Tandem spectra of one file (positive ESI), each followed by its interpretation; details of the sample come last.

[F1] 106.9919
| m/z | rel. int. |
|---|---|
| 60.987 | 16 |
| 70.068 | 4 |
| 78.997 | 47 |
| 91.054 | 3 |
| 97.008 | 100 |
Reads as aluminium adduct ion (AlCH4O4+).

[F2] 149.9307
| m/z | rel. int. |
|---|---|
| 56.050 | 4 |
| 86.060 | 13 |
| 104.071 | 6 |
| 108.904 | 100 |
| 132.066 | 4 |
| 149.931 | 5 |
Likely inorganic or metal-containing ion.

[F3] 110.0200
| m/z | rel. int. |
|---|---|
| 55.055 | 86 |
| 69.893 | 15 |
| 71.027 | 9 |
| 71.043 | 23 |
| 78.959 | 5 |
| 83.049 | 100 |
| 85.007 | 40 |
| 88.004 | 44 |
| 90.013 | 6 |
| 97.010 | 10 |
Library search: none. Formula: undetermined.

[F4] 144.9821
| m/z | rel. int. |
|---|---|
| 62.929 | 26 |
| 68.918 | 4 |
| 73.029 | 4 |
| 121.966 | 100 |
Likely inorganic or metal-containing ion.

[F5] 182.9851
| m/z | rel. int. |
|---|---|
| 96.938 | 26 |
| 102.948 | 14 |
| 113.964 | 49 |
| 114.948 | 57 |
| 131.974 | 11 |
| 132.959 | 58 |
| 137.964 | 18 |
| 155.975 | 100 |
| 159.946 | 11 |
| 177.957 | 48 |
Likely inorganic or metal-containing ion.

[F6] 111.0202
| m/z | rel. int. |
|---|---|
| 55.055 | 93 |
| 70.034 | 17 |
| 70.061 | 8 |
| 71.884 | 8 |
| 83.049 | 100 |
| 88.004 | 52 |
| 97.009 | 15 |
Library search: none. Formula: undetermined.

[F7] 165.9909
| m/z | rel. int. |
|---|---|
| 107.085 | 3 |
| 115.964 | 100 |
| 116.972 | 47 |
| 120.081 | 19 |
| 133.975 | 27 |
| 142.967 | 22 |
Likely inorganic or metal-containing ion.

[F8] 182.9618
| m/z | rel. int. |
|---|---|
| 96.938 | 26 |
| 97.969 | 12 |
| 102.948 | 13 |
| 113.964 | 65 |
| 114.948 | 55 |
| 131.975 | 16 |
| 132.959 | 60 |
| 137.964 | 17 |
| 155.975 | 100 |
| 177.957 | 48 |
Likely inorganic or metal-containing ion.

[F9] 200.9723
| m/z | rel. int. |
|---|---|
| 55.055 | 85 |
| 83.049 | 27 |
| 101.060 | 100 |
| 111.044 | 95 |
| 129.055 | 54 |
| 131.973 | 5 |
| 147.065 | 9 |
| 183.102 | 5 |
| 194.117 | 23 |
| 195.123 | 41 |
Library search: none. Formula: undetermined.

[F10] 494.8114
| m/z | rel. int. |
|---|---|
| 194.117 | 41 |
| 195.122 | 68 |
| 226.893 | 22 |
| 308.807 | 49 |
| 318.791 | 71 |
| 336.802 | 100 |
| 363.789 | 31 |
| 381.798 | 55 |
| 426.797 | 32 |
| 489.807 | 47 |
Likely inorganic or metal-containing ion.

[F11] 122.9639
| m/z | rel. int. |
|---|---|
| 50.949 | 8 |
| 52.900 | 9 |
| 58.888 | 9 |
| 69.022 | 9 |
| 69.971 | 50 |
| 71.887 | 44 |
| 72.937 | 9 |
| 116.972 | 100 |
Likely inorganic or metal-containing ion.

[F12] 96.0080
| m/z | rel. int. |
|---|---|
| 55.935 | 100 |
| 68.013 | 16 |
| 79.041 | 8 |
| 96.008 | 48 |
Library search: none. Formula: undetermined. Losses from the precursor: CO to 68.013. By mass alone: 68.013 C3H2NO+.

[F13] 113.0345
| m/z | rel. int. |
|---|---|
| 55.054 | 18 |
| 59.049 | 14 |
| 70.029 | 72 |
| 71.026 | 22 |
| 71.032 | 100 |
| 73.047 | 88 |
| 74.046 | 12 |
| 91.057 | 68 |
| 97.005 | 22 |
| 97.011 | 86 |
The ion is C4H5N2O2+. Some main peaks are unassigned, so the spectrum may be mixed.

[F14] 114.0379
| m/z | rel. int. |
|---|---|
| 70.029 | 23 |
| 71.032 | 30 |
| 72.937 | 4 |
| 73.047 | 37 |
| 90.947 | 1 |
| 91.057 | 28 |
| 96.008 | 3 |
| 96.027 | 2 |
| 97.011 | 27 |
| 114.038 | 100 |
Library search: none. Formula: undetermined. Losses from the precursor: NH3 to 97.011, HNCO to 71.032.

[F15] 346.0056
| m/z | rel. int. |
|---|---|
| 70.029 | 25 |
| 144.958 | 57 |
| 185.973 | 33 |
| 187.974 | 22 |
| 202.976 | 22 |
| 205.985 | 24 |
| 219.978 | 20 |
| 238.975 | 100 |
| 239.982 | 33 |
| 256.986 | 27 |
Likely inorganic or metal-containing ion.

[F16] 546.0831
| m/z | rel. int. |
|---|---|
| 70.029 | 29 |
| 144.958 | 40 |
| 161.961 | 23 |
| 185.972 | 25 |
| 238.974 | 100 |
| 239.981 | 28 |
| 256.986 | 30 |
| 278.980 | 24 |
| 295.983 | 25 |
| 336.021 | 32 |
Likely inorganic or metal-containing ion.

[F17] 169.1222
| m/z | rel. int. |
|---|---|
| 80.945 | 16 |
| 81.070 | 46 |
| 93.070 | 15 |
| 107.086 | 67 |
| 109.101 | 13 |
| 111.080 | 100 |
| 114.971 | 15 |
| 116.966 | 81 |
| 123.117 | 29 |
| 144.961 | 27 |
C10H17O2+; most likely C10H16O2 as [M+H]+. No structure assigned.
Peak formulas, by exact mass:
  123.117 C9H15+ (CH2O2 lost)
  111.080 C7H11O+ (C3H6O lost)
  109.101 C8H13+ (C2H4O2 lost)
  107.086 C8H11+ (C2H6O2 lost)
  93.070 C7H9+ (C3H8O2 lost)
  81.070 C6H9+ (C4H8O2 lost)

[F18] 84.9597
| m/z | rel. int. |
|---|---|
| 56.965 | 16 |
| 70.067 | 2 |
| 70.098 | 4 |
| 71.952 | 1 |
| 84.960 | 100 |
Likely inorganic or metal-containing ion.

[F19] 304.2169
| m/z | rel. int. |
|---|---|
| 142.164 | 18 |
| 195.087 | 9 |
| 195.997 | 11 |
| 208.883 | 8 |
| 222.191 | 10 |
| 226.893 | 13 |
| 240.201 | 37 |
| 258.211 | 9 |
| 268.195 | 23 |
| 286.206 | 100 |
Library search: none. Formula: undetermined. Losses from the precursor: H2O to 286.206, 2 H2O to 268.195, CH2O2 + H2O to 240.201, C6H10O5 to 142.164.

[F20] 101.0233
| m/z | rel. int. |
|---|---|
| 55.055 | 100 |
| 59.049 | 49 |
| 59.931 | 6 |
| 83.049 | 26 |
The ion is C4H5O3+. Some main peaks are unassigned, so the spectrum may be mixed.

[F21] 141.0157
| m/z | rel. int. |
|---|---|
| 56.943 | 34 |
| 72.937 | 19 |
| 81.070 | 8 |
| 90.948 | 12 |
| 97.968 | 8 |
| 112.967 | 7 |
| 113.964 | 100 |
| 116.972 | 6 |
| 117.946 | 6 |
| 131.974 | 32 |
Likely inorganic or metal-containing ion.

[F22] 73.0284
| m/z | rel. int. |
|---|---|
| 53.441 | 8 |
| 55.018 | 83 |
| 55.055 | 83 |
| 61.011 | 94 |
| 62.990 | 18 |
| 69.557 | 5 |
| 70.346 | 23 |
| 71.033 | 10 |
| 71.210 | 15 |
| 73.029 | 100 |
Best ion formula, uncertain: C3H5O2+. Some main peaks are unassigned, so the spectrum may be mixed.

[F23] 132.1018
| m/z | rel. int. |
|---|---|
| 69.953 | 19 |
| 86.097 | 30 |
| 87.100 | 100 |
C6H14NO2+; most likely C6H13NO2 as [M+H]+. No structure assigned. Some main peaks are unassigned, so the spectrum may be mixed.

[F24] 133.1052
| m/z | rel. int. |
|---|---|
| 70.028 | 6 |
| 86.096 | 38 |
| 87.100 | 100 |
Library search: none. Formula: undetermined. Losses from the precursor: CH2O2 to 87.100.

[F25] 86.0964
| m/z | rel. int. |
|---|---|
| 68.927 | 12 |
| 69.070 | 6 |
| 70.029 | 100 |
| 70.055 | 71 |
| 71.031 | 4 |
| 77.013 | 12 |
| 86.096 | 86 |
Best ion formula, uncertain: C5H12N+. Some main peaks are unassigned, so the spectrum may be mixed.

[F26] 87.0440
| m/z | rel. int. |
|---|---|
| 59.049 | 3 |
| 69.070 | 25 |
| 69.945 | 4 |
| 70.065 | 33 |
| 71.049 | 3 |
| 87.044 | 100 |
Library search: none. Formula: undetermined. By mass alone: 71.049 C4H7O+, 59.049 C3H7O+.

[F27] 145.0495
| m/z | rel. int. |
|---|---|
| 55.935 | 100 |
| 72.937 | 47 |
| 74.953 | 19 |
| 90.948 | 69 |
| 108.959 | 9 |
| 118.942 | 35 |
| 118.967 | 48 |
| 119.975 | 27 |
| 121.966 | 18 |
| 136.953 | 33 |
Best ion formula, uncertain: C6H9O4+. This spectrum alone may not be enough to confirm it. Some main peaks are unassigned, so the spectrum may be mixed.

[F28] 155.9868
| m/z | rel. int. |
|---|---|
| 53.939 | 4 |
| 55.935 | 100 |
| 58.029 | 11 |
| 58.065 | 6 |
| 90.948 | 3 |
Likely inorganic or metal-containing ion.

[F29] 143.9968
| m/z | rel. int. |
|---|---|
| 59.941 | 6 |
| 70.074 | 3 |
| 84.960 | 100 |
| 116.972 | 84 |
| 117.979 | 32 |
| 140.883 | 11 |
Likely inorganic or metal-containing ion.

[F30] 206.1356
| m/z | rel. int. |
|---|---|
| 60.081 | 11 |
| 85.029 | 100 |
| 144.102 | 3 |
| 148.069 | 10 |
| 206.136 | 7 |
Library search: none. Formula: undetermined.

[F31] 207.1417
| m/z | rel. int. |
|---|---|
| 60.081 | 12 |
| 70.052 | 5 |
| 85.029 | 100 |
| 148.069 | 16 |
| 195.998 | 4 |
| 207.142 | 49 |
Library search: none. Formula: undetermined. Losses from the precursor: C3H9N to 148.069.

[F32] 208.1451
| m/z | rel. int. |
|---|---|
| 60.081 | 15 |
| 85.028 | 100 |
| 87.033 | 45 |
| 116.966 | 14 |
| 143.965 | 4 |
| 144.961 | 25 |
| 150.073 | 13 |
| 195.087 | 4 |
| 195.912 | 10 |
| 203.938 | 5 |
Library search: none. Formula: undetermined. By mass alone: 60.081 C3H10N+.

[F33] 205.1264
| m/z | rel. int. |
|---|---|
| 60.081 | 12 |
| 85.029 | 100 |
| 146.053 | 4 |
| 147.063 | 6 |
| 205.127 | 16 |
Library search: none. Formula: undetermined.

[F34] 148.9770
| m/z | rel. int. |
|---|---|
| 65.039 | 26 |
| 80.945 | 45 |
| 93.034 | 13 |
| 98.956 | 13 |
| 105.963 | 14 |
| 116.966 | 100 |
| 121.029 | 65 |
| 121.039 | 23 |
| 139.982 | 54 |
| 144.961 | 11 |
Likely inorganic or metal-containing ion.
